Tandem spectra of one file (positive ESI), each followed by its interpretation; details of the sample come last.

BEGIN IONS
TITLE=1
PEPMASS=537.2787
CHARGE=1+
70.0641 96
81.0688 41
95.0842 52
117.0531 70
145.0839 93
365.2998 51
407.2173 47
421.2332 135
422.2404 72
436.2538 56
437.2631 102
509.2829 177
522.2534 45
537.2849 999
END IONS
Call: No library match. No formula scored well. Neutral losses: CO to 509.2829. tR 507 s.

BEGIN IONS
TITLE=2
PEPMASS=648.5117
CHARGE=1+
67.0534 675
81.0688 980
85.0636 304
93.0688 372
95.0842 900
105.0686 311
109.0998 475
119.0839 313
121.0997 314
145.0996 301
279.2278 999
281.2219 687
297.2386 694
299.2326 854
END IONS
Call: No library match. No formula scored well. Small ions: 67.0534 C5H7+. tR 507 s.

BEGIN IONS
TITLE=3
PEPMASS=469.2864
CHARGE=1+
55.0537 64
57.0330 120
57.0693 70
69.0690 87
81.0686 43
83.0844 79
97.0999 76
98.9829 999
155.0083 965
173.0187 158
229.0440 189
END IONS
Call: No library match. No formula scored well. Small ions: 69.0690 C5H9+, 57.0693 C4H9+, 57.0330 C3H5O+, 55.0537 C4H7+. tR 508 s.

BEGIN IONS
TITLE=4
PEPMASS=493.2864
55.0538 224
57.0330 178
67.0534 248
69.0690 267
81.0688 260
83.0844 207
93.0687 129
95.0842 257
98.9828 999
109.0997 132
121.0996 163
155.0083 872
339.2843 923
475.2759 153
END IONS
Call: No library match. No formula scored well. Neutral losses: H2O to 475.2759. Small ions: 69.0690 C5H9+, 67.0534 C5H7+, 57.0330 C3H5O+, 55.0538 C4H7+. tR 508 s.

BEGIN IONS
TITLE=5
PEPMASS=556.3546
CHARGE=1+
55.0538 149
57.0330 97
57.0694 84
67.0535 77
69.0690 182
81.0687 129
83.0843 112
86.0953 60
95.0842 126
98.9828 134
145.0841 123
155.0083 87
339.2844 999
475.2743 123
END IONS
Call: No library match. No formula scored well. Small ions: 69.0690 C5H9+, 67.0535 C5H7+, 57.0694 C4H9+, 57.0330 C3H5O+, 55.0538 C4H7+. tR 508 s.

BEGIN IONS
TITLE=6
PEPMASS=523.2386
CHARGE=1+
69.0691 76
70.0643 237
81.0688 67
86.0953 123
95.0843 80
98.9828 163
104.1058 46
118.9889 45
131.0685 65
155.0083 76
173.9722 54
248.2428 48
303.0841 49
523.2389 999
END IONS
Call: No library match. No formula scored well. Small ions: 70.0643 C4H8N+, 69.0691 C5H9+. tR 508 s.

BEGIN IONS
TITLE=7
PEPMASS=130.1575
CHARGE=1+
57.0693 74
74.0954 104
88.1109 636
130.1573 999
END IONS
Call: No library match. No formula scored well. Neutral losses: C3H6 to 88.1109, C4H8 to 74.0954. Small ions: 57.0693 C4H9+. tR 509 s.

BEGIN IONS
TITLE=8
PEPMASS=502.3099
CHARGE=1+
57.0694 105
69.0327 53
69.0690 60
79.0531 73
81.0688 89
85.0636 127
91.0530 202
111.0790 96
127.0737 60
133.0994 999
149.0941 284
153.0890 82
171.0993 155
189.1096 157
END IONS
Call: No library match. No formula scored well. Small ions: 69.0690 C5H9+, 57.0694 C4H9+. tR 509 s.

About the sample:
Organism or sample type: Mus musculus
Instrument: Q Exactive
Study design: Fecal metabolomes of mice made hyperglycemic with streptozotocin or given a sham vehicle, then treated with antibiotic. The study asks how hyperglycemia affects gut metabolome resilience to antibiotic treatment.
Strain: C57BL/6J
Material: feces
Method: Q Exactive
Dataset: Hyperglycemic Gut Antibiotic Resilience
Accession: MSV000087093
